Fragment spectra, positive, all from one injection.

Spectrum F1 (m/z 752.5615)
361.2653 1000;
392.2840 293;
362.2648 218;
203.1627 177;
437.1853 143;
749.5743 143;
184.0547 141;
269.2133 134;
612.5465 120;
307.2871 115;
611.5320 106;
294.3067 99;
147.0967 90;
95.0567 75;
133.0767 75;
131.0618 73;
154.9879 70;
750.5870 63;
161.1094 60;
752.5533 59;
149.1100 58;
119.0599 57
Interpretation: Tentatively the lipid PE O-38:5 (C43H78NO7P, [M+H]+). This scan alone may not settle the call. Observed at 6.5 min.
Annotated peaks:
- m/z 269.2133 C19H27N+•
- m/z 612.5465 C37H75NO3P+
- m/z 752.5533 C43H79NO7P+ (precursor)

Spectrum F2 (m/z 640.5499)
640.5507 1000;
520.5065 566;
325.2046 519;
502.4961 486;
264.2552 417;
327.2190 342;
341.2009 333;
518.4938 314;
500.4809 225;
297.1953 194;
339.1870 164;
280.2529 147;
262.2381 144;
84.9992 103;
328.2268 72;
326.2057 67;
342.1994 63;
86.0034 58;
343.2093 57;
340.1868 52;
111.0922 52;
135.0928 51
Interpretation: By mass alone: 111.0922 C6H11N2+. Observed at 6.0 min.

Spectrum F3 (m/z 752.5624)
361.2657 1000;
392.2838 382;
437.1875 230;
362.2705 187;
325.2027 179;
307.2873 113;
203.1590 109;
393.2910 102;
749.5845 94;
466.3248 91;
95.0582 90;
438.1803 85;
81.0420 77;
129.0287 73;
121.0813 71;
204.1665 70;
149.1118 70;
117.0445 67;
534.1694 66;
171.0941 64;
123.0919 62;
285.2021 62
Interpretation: By mass alone: 123.0919 C7H11N2+, 117.0445 C7H5N2+. Observed at 5.8 min.

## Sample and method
Mass spectrometer: maXis
Run type: blank
Method: C18 reverse phase, ESI positive, maXis
Title: Sarcophyton coral samples from Palau
